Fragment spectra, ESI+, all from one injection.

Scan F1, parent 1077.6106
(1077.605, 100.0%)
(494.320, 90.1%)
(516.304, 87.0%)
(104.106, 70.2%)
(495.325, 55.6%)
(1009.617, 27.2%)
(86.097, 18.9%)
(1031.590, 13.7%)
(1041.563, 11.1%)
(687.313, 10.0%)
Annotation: Low-mass fragments fit 104.106 C5H14NO+, 86.097 C5H12N+. No formula scored well. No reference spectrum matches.

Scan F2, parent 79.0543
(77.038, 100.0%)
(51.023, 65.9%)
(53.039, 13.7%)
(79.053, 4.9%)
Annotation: Tentative composition C6H7+.

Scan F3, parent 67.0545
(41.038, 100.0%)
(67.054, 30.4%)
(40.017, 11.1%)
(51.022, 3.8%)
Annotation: Tentative composition C5H7+.
Annotated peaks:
  41.038 = C3H5+
  67.054 = precursor

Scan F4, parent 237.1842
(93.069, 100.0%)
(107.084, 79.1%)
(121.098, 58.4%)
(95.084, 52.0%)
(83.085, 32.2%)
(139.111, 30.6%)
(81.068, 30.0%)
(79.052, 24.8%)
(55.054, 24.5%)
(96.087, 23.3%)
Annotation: Ion formula C15H25O2+; adduct and structure open. Much of the strong signal is not assigned to this ion.

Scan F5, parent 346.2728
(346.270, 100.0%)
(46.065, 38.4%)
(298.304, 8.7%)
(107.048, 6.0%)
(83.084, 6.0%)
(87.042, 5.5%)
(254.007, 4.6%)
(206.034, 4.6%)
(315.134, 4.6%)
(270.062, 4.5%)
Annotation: Tentative composition C22H36NO2+.

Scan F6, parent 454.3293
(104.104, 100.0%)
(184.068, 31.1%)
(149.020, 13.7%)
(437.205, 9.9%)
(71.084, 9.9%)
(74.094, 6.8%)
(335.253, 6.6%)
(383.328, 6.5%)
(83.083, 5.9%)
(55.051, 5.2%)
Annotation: Ion formula C22H49NO6P+; adduct and structure open. Much of the strong signal is not assigned to this ion.

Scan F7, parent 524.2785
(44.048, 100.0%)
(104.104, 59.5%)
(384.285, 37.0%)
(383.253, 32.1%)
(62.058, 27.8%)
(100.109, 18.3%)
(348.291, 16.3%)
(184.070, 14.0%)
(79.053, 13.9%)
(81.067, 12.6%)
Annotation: Low-mass fragments fit 44.048 C2H6N+. No formula scored well. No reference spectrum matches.

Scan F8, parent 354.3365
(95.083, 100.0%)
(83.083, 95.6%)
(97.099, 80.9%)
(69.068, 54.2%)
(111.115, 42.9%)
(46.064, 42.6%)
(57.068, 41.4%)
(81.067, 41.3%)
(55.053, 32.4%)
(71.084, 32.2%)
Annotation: Low-mass fragments fit 46.064 C2H8N+. No formula scored well. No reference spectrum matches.

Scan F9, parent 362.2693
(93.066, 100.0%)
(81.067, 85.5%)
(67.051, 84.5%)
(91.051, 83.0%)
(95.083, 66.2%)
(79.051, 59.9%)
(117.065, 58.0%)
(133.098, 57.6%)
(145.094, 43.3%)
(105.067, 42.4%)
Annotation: Ion formula C22H36NO3+; adduct and structure open. Much of the strong signal is not assigned to this ion.

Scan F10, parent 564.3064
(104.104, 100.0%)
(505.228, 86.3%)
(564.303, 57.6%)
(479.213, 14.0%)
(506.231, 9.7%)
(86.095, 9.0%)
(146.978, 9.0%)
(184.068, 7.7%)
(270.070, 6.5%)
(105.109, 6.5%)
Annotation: Ion formula C28H48NNaO7P+; adduct and structure open.
Annotated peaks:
  86.095 = C5H12N+
  270.070 = C6H18NNaO7P+
  479.213 = C23H37NaO7P+
  505.228 = C25H39NaO7P+
  564.303 = precursor

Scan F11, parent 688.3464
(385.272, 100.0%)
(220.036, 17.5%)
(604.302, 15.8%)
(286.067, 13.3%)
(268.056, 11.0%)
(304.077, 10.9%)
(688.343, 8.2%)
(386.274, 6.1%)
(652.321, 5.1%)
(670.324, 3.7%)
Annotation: Tentative composition C33H55NO12P+.
Annotated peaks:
  220.036 = C7H11NO5P+
  268.056 = C8H15NO7P+
  286.067 = C8H17NO8P+
  604.302 = C32H47NO8P+
  652.321 = C33H51NO10P+
  688.343 = precursor
Chance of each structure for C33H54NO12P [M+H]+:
  CCC=CCC=CCC=CCC=CCC=CCC=CCCC(=O)OC(CO)COP(=O)(O)OCCNCC1(O)OCC(O)C(O)C1O, p=0.33
  CCC=CCC=CCC=CCC=CCC=CCC=CCCC(=O)OCC(O)COP(=O)(O)OCCNCC1(O)OCC(O)C(O)C1O, p=0.14
  something else, p=0.53

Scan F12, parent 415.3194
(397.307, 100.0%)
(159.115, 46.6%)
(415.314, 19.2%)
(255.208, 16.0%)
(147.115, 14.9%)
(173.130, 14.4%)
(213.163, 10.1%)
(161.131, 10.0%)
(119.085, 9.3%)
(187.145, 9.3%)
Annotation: Likely trihydroxycholestanoic acid, CC(CCCC(C)C1CCC2C3C(O)CC4CC(O)CCC4(C)C3CC(O)C12C)C(=O)O or a close isomer (C27H46O5, [M+H-2H2O]+).
Annotated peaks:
  119.085 = C9H11+
  147.115 = C11H15+
  213.163 = C16H21+
  255.208 = C19H27+
  397.307 = C27H41O2+
Chance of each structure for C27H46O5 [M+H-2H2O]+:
  trihydroxycholestanoic acid, CC(CCCC(C)C1CCC2C3C(O)CC4CC(O)CCC4(C)C3CC(O)C12C)C(=O)O, p=0.20
  CC(CCCC(C)C1CC(O)C2C3C(O)CC4CC(O)CCC4(C)C3CCC12C)C(=O)O, p=0.06
  CCC1C(O)C2C(CC(O)C3(C)C(C(C)CC(C)C(=O)O)CCC23)C2(C)CCC(O)CC12, p=0.04
  something else, p=0.70

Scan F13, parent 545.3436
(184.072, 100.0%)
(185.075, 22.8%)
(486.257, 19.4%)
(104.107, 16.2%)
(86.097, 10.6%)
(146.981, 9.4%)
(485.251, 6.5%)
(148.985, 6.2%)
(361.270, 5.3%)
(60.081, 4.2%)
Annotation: Low-mass fragments fit 104.107 C5H14NO+, 86.097 C5H12N+. No formula scored well. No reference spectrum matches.

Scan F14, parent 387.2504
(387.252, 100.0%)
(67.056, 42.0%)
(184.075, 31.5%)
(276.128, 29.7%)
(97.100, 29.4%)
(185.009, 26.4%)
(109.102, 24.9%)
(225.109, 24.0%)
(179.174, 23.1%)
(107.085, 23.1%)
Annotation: Low-mass fragments fit 109.102 C8H13+, 107.085 C8H11+. No formula scored well. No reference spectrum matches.

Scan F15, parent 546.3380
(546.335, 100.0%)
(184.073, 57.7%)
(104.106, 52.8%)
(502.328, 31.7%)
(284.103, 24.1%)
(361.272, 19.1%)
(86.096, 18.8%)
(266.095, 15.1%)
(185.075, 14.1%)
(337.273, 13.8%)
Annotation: Low-mass fragments fit 104.106 C5H14NO+, 86.096 C5H12N+. No formula scored well. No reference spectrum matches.

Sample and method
Source: Homo sapiens
Acquired on: 6545 Q-TOF LC/MS
Project: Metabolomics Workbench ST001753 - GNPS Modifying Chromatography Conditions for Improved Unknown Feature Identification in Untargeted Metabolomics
